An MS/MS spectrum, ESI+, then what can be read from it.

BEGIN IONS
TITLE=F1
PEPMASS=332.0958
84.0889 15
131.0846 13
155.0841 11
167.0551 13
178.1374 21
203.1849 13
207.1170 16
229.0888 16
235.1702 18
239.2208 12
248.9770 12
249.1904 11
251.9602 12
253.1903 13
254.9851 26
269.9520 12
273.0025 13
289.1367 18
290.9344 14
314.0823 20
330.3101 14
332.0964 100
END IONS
Ion formula probably C11H19NNaO9+. The call may need more than this one scan. Observed at 446 s.

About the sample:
Species: Mus musculus
Acquired on: Bruker impact HD (Q-TOF)
Study design: Untargeted metabolomics of maternal and fetal samples from mice at embryonic day 15.5 in a maternal immune stimulation (MIA) pregnancy model.
Sample metadata: time: embryonic day 15.5
Title: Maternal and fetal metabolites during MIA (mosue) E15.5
Tags: pregnancy, microbiome, fetomaternal, E15.5
MassIVE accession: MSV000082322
